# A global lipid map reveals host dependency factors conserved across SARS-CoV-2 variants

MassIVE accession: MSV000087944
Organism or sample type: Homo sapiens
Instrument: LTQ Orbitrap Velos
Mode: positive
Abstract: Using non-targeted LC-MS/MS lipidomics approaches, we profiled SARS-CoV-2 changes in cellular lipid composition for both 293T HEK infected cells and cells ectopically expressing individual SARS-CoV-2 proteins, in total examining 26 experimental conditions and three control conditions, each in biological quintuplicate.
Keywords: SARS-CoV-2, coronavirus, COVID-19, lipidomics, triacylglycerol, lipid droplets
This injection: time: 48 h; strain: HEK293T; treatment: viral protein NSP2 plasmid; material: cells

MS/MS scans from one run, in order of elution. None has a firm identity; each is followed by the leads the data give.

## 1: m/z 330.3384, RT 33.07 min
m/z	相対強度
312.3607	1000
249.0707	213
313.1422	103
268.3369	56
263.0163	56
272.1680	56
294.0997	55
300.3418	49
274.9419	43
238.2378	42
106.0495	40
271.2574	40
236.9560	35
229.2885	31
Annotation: Tentative composition C20H44NO2+. Some main peaks are unassigned, so the spectrum may be mixed.

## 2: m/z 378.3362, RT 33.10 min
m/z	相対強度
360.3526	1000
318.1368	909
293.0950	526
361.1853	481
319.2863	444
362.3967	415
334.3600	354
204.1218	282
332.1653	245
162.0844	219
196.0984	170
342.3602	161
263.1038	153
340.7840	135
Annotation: Ion formula C22H45NNaO2+; adduct and structure open. Another ion of the same compound would help confirm this. Some main peaks are unassigned, so the spectrum may be mixed.

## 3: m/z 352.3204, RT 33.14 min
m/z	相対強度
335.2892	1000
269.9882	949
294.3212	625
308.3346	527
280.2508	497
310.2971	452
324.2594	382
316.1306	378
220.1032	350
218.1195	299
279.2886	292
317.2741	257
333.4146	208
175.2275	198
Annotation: Tentative composition C20H43NNaO2+. Another ion of the same compound would help confirm this. Some main peaks are unassigned, so the spectrum may be mixed.

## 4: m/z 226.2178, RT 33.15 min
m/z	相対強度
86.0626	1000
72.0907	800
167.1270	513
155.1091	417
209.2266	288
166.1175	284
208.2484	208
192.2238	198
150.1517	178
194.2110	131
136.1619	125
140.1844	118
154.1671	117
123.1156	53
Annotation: Tentative composition C14H28NO+. A better scan would help confirm this. Some main peaks are unassigned, so the spectrum may be mixed.

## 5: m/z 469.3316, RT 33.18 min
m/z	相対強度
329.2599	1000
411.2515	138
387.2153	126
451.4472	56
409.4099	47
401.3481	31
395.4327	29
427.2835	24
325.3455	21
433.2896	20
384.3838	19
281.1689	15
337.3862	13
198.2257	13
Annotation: Tentative composition C28H46NaO4+. A better scan would help confirm this. Some main peaks are unassigned, so the spectrum may be mixed.

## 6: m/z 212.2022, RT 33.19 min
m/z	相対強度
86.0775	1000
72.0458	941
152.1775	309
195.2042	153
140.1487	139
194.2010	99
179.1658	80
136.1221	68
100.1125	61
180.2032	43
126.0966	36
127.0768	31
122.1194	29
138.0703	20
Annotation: Ion formula C13H26NO+; adduct and structure open. A better scan would help confirm this. Some main peaks are unassigned, so the spectrum may be mixed.

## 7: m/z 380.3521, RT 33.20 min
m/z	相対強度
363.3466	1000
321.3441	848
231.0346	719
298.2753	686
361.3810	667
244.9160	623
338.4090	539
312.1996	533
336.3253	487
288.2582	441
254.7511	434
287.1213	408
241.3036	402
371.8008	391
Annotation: Tentative composition C22H47NNaO2+. Another ion of the same compound would help confirm this.

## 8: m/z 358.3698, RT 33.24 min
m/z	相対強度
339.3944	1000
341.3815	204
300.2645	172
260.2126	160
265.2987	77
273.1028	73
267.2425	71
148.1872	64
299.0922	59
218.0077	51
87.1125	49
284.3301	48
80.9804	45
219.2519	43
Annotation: Tentative composition C22H48NO2+.

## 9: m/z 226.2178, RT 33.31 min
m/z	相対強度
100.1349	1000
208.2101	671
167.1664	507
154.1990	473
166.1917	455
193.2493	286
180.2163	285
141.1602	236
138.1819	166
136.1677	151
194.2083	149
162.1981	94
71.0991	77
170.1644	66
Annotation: Tentative composition C14H28NO+. A better scan would help confirm this. Some main peaks are unassigned, so the spectrum may be mixed.

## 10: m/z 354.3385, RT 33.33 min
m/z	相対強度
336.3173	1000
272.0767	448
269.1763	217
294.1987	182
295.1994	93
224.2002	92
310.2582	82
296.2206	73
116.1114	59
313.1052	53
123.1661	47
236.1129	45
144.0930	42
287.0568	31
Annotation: Tentative composition C22H44NO2+. Some main peaks are unassigned, so the spectrum may be mixed.

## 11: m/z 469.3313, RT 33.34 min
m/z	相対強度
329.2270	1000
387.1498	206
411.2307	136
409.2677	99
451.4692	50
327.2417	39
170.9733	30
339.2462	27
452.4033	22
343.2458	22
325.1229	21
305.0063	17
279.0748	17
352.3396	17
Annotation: Tentative composition C28H46NaO4+. A better scan would help confirm this.

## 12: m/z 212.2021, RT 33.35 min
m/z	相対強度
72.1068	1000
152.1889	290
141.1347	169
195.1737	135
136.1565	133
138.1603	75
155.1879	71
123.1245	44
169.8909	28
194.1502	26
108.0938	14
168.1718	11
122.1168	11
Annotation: Tentative composition C13H26NO+. A better scan would help confirm this. Some main peaks are unassigned, so the spectrum may be mixed.

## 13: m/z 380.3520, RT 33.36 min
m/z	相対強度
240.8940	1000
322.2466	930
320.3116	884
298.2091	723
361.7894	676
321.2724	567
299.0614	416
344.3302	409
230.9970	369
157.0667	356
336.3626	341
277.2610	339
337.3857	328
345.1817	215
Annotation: Tentative composition C22H47NNaO2+. Another ion of the same compound would help confirm this. Some main peaks are unassigned, so the spectrum may be mixed.

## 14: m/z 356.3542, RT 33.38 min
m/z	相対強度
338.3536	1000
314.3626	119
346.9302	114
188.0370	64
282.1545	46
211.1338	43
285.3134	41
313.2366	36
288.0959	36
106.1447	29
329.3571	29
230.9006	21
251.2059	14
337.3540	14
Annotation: Ion formula C22H46NO2+; adduct and structure open. Some main peaks are unassigned, so the spectrum may be mixed.

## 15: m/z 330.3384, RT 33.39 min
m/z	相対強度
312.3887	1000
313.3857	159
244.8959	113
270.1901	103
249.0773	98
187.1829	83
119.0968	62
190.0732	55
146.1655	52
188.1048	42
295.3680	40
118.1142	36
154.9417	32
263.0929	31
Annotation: Tentative composition C20H44NO2+. Some main peaks are unassigned, so the spectrum may be mixed.

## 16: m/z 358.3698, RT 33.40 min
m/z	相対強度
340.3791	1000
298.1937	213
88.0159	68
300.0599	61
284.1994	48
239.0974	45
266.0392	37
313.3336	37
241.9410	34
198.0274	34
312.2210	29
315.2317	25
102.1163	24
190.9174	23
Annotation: Tentative composition C22H48NO2+.

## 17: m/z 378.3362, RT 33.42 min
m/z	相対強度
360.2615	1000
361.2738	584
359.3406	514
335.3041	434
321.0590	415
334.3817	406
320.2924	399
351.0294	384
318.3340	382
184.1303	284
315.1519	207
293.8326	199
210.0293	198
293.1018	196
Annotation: Ion formula C22H45NNaO2+; adduct and structure open. Another ion of the same compound would help confirm this.

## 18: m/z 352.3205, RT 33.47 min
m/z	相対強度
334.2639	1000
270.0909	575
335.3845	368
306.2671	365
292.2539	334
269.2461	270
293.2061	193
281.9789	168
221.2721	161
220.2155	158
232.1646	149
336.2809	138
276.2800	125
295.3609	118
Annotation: Tentative composition C20H43NNaO2+. Another ion of the same compound would help confirm this. Some main peaks are unassigned, so the spectrum may be mixed.

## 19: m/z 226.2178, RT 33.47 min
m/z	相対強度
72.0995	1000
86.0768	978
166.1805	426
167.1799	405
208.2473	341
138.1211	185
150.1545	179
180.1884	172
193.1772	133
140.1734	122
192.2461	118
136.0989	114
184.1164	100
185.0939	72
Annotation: Tentative composition C14H28NO+. A better scan would help confirm this. Some main peaks are unassigned, so the spectrum may be mixed.

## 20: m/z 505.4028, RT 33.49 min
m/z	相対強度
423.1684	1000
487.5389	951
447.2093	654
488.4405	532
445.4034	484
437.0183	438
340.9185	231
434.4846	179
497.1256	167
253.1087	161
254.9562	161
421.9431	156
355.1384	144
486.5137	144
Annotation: Tentative composition C30H53N2O4+. A better scan would help confirm this. Some main peaks are unassigned, so the spectrum may be mixed.

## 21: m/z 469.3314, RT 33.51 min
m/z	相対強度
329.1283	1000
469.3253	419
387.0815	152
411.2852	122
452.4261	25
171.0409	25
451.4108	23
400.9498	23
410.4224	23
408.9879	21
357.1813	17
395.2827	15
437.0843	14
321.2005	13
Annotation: Tentative composition C28H46NaO4+. A better scan would help confirm this. Some main peaks are unassigned, so the spectrum may be mixed.

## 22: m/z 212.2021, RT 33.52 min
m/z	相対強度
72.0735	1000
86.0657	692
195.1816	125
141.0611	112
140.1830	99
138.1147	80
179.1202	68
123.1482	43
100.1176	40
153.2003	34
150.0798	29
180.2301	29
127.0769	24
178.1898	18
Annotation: Tentative composition C13H26NO+. Some main peaks are unassigned, so the spectrum may be mixed.

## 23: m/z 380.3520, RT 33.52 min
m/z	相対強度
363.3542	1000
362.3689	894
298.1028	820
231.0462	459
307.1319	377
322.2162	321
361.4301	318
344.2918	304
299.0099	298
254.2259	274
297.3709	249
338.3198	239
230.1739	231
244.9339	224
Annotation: Tentative composition C22H47NNaO2+. Another ion of the same compound would help confirm this. Some main peaks are unassigned, so the spectrum may be mixed.

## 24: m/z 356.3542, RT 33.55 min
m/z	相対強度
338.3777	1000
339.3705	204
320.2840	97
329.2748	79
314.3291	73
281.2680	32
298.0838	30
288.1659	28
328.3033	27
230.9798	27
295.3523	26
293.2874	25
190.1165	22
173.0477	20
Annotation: Tentative composition C22H46NO2+. Some main peaks are unassigned, so the spectrum may be mixed.

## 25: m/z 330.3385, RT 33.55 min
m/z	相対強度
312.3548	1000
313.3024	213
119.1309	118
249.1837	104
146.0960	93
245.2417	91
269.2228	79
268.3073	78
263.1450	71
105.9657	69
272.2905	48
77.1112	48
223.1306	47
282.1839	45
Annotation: Tentative composition C20H44NO2+. Some main peaks are unassigned, so the spectrum may be mixed.

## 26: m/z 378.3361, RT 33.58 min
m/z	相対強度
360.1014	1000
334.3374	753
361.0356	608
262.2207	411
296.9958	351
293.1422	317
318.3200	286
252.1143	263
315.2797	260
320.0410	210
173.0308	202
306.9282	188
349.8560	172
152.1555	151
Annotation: Ion formula C22H45NNaO2+; adduct and structure open. Another ion of the same compound would help confirm this. Some main peaks are unassigned, so the spectrum may be mixed.

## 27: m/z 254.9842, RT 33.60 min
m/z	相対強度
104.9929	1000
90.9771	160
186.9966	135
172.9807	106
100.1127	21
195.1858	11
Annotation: Probably not a sample metabolite as such: salt cluster ion, C5H7O6Na4+.

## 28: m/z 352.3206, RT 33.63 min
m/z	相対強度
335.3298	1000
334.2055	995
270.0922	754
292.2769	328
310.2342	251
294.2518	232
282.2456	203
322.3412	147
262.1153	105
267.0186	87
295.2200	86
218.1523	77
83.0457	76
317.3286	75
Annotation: Tentative composition C20H43NNaO2+. Another ion of the same compound would help confirm this. Some main peaks are unassigned, so the spectrum may be mixed.

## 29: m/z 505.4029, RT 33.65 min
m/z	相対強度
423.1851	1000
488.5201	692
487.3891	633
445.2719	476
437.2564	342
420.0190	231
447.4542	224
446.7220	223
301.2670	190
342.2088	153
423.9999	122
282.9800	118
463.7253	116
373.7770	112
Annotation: Tentative composition C30H53N2O4+. A better scan would help confirm this. Some main peaks are unassigned, so the spectrum may be mixed.
